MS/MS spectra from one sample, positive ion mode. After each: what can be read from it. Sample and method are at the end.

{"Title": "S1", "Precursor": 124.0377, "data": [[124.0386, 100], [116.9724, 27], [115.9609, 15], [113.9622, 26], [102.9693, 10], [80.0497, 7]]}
Tentative composition C6H6NO2+. A better scan would help confirm this. tR 537 s.

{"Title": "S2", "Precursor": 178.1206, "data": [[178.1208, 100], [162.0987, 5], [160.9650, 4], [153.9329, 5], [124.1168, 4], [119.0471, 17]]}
Ion formula C11H16NO+; adduct and structure open. A better scan would help confirm this. tR 539 s.

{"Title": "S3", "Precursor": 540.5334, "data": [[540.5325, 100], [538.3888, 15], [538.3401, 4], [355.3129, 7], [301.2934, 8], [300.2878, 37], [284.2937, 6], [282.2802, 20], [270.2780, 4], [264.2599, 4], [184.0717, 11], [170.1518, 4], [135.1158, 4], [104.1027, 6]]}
Fragments with one fitting formula: 135.1158 C10H15+. tR 539 s.

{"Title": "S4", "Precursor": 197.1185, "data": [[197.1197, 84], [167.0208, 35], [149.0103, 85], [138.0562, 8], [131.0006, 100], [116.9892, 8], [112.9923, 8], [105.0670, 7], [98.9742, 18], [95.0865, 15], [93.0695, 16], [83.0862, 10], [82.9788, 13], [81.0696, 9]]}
Fragments with one fitting formula: 93.0695 C7H9+, 83.0862 C6H11+, 81.0696 C6H9+. tR 549 s.

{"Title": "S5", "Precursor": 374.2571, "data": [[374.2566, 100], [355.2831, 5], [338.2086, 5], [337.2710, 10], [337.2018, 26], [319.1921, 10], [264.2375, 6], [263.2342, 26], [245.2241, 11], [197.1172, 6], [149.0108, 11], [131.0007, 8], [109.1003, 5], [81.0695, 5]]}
Fragments with one fitting formula: 81.0695 C6H9+. tR 550 s.

{"Title": "S6", "Precursor": 806.5707, "data": [[806.5637, 26, "C46H81NO8P+ (precursor)"], [804.5519, 8], [804.4926, 5], [745.4799, 4], [622.5161, 2], [546.4867, 3], [544.4552, 2], [283.0134, 5, "C15H8O4P+"], [266.9961, 3], [185.0755, 3], [184.0707, 100, "C5H15NO4P+"], [146.9769, 5], [87.1051, 2], [86.0974, 4]]}
Likely formula C46H80NO8P ([M+H]+, ion C46H81NO8P+). tR 534 s.

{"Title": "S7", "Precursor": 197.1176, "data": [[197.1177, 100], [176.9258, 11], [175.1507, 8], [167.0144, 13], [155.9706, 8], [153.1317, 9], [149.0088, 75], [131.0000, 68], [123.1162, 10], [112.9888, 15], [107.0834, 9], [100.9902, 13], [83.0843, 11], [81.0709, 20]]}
Mass differences fit C2H2O3 to 123.1162. Fragments with one fitting formula: 123.1162 C9H15+, 83.0843 C6H11+. tR 552 s.

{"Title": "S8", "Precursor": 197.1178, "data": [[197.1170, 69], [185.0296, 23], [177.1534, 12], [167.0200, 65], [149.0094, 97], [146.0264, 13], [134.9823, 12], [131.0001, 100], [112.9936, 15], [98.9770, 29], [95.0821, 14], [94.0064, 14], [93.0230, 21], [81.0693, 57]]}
Fragments with one fitting formula: 81.0693 C6H9+. tR 544 s.

{"Title": "S9", "Precursor": 510.3675, "data": [[510.3681, 5, "C29H53NO4P+ (precursor)"], [371.2668, 7, "C21H40O3P+"], [370.3595, 17], [369.3505, 65, "C27H45+"], [229.0398, 5], [193.1943, 5, "C14H25+"], [175.1465, 5, "C13H19+"], [161.1275, 10], [155.0096, 5], [149.1338, 7], [147.1168, 10, "C11H15+"], [142.0244, 100, "C2H9NO4P+"], [137.1296, 5, "C10H17+"], [133.0982, 9]]}
[M+H]+ of C29H52NO4P; probably CC(C)CCCC(C)C1CCC2C3CC=C4CC(OP(=O)(O)OCCN)CCC4(C)C3CCC12C or a near isomer. tR 554 s.
Possible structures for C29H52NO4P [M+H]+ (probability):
- CC(C)CCCC(C)C1CCC2C3CC=C4CC(OP(=O)(O)OCCN)CCC4(C)C3CCC12C: 34%
- other: 66%

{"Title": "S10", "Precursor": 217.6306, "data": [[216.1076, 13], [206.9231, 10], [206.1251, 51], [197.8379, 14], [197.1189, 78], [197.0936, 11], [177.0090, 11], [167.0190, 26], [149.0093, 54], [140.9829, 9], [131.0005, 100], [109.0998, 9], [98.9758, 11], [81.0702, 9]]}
No annotation. tR 540 s.

{"Title": "S11", "Precursor": 388.3413, "data": [[388.3422, 85, "C22H46NO4+ (precursor)"], [386.7690, 7], [386.2866, 10], [371.3311, 22], [370.3287, 100, "C22H44NO3+"], [353.3146, 11], [352.3283, 11], [328.3209, 10, "C20H42NO2+"], [310.3097, 42, "C20H40NO+"], [293.2859, 15], [292.3003, 26, "C20H38N+"], [282.3162, 7], [135.1113, 7], [98.0278, 6]]}
Ion formula C22H46NO4+; adduct and structure open. A better scan would help confirm this. tR 527 s.

{"Title": "S12", "Precursor": 299.2564, "data": [[299.2560, 100, "C18H35O3+ (precursor)"], [282.2460, 4], [281.2467, 24, "C18H33O2+"], [263.2378, 18], [253.2524, 5, "C17H33O+"], [165.1609, 5, "C12H21+"], [141.1266, 19, "C9H17O+"], [133.0973, 4], [125.1362, 6], [123.1148, 8, "C9H15+"], [121.1016, 4, "C9H13+"], [111.1165, 7, "C8H15+"], [109.0997, 6, "C8H13+"], [95.0848, 6, "C7H11+"]]}
Likely formula C18H34O3 ([M+H]+, ion C18H35O3+). tR 527 s.
Possible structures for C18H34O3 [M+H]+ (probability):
- 10-Oxooctadecanoic acid, CCCCCCCCC(=O)CCCCCCCCC(=O)O: 25%
- FA 18:1+1O, CCCCCCCCC1OC1CCCCCCCC(=O)O: 5%
- other: 70%

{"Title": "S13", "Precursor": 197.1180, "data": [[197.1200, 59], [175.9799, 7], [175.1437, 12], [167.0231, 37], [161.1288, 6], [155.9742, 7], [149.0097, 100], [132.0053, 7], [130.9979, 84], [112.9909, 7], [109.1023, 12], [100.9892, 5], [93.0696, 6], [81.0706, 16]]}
Fragments with one fitting formula: 93.0696 C7H9+, 81.0706 C6H9+. tR 541 s.

{"Title": "S14", "Precursor": 607.4536, "data": [[607.4522, 100, "C34H64NaO7+ (precursor)"], [605.3693, 1], [604.4502, 1], [569.4758, 1], [439.9086, 1], [429.3815, 1], [340.2881, 1], [338.2355, 2], [337.2348, 11], [313.0340, 1], [293.2016, 1], [279.2303, 1, "C18H31O2+"], [262.2483, 1], [165.0888, 2]]}
Tentative composition C34H64NaO7+. tR 529 s.

{"Title": "S15", "Precursor": 585.4725, "data": [[585.4777, 20], [568.4724, 17], [567.4589, 73, "C34H63O6+"], [316.2553, 13], [315.2496, 48, "C18H35O4+"], [297.2390, 78, "C18H33O3+"], [280.2321, 18], [279.2302, 100, "C18H31O2+"], [262.2220, 8], [261.2198, 16, "C18H29O+"], [253.2139, 11, "C16H29O2+"], [235.2029, 15, "C16H27O+"], [109.1018, 11, "C8H13+"], [81.0708, 8, "C6H9+"]]}
Tentative composition C34H65O7+. tR 528 s.

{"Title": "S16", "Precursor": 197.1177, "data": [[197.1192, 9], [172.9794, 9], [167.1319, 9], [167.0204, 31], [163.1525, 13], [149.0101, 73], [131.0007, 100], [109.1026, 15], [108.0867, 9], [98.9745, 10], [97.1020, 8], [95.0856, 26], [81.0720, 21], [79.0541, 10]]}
Fragments with one fitting formula: 97.1020 C7H13+, 95.0856 C7H11+, 79.0541 C6H7+. tR 542 s.

{"Title": "S17", "Precursor": 132.1000, "data": [[132.1007, 78, "C6H14NO2+ (precursor)"], [122.0366, 6], [122.0092, 3], [107.0119, 6], [92.9021, 3], [90.9482, 4], [86.0957, 100, "C5H12N+"]]}
Tentative composition C6H14NO2+. tR 538 s.

{"Title": "S18", "Precursor": 540.5346, "data": [[540.5342, 100, "C34H70NO3+ (precursor)"], [537.3036, 7], [401.2630, 4], [367.3320, 4], [301.2868, 5], [300.2876, 28, "C18H38NO2+"], [284.2893, 6], [283.2812, 3], [282.2787, 18, "C18H36NO+"], [270.2781, 3, "C17H36NO+"], [264.2722, 2], [254.2839, 3, "C17H36N+"], [184.0731, 4], [142.0240, 3]]}
Tentative composition C34H70NO3+. A better scan would help confirm this. tR 547 s.

{"Title": "S19", "Precursor": 480.3432, "data": [[480.3439, 100, "C24H51NO6P+ (precursor)"], [433.2024, 4], [406.2990, 7], [359.1616, 5], [343.1982, 4], [341.2960, 5], [327.1850, 3], [326.3387, 9, "C21H44NO+"], [309.3322, 5], [308.3297, 41, "C21H42N+"], [283.1778, 5], [133.0825, 4], [127.0152, 5], [98.9854, 4]]}
Tentative composition C24H51NO6P+. tR 547 s.

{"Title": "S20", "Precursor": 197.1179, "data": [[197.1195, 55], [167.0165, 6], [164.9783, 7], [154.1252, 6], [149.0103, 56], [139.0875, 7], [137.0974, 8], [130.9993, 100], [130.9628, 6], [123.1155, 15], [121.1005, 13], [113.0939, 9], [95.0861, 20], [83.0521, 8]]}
Fragments with one fitting formula: 121.1005 C9H13+, 95.0861 C7H11+. tR 551 s.

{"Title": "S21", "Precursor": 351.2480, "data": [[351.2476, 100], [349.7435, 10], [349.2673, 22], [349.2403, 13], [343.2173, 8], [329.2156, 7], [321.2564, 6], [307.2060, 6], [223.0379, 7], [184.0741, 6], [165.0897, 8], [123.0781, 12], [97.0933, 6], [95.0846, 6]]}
Tentative composition C21H35O4+. A better scan would help confirm this. tR 530 s.

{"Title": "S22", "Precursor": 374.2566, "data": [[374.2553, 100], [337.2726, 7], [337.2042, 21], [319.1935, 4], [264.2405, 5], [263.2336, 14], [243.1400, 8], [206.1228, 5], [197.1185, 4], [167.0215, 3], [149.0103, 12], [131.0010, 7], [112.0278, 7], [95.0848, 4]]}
No annotation. tR 545 s.

{"Title": "S23", "Precursor": 441.2962, "data": [[441.2958, 100, "C21H46O7P+ (precursor)"], [439.3525, 3], [439.3072, 1], [422.2708, 2], [421.3704, 2], [421.2662, 8], [314.2763, 8], [313.2730, 34, "C19H37O3+"], [201.0486, 7, "C5H14O6P+"], [183.0395, 28, "C5H12O5P+"], [175.1537, 2], [155.0082, 5, "C3H8O5P+"], [127.0153, 3], [98.9836, 2, "H4O4P+"]]}
Tentative composition C21H46O7P+. tR 539 s.

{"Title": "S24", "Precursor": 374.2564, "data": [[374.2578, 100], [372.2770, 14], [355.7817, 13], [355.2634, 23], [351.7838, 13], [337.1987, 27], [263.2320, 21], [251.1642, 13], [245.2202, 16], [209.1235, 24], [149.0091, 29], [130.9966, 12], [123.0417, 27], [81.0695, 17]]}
Fragments with one fitting formula: 81.0695 C6H9+. tR 546 s.

{"Title": "S25", "Precursor": 360.3608, "data": [[360.3594, 100, "C25H46N+ (precursor)"], [341.3713, 2], [322.3110, 2], [269.3024, 6], [268.2975, 22, "C18H38N+"], [268.2223, 2], [258.0455, 2], [240.2646, 2, "C16H34N+"], [229.0311, 2], [209.0943, 3], [203.1393, 2], [190.9590, 2], [167.0368, 2], [91.0539, 14, "C7H7+"]]}
[M]+ of C25H46N; a weak lead is Cetalkonium, CCCCCCCCCCCCCCCC[N+](C)(C)Cc1ccccc1 or something close to it. tR 547 s.
Possible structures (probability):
- Cetalkonium, CCCCCCCCCCCCCCCC[N+](C)(C)Cc1ccccc1 as [M]+: 58%
- N-benzyloctadecan-1-amine, CCCCCCCCCCCCCCCCCCNCc1ccccc1 as [M+H]+: 3%
- other: 39%

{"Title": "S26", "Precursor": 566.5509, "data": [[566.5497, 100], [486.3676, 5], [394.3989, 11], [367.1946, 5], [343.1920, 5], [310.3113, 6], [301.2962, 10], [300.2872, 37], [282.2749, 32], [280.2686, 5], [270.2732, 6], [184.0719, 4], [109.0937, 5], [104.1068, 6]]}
Ranked ion formulas (unconfirmed): C36H72NO3+ 0.50. If right, neutral C36H71NO3, [M+H]+. Under C36H72NO3+: assigned ions: 394.3989 C26H52NO+, 300.2872 C18H38NO2+, 282.2749 C18H36NO+, 104.1068 C5H14NO+. tR 538 s.

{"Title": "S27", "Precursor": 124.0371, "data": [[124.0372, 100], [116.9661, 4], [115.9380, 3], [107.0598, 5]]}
Tentative composition C4H7NNaO2+. A better scan would help confirm this. tR 538 s.

{"Title": "S28", "Precursor": 355.2826, "data": [[340.3190, 31], [337.2697, 51, "C21H37O3+"], [298.3084, 17], [280.2876, 12], [264.2346, 17], [263.2346, 100, "C18H31O+"], [245.2250, 49, "C18H29+"], [165.1581, 11], [163.1425, 15], [123.1141, 30, "C9H15+"], [119.0835, 12, "C9H11+"], [109.1013, 19, "C8H13+"], [95.0851, 25, "C7H11+"], [93.0703, 13, "C7H9+"]]}
Likely the lipid MG 18:2 (C21H38O4, [M+H]+). tR 540 s.

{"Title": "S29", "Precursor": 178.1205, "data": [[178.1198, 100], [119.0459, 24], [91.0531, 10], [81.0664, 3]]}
Ion formula C11H16NO+; adduct and structure open. A better scan would help confirm this. tR 540 s.

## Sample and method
Sample origin: Mus musculus
MS platform: maXis
Study design: Fecal metabolomics of mice on high-fat or normal chow diet across NAFLD, NASH and HCC models, including knockouts of immune genes (Iga, Cd8a, Rag1) and antibiotic treatment. The design compares immune-deficient mice with wild-type controls and diets.
Sample: genotype: wild type; health: NASH,lean, adenomas; time: 11 months; strain: C57Bl/6; method: reverse phase C18, ESI positive, maXis Impact HD; antibiotics: none; extract: ethanol-water (9:1); material: feces; treatment: normal chow diet
Project: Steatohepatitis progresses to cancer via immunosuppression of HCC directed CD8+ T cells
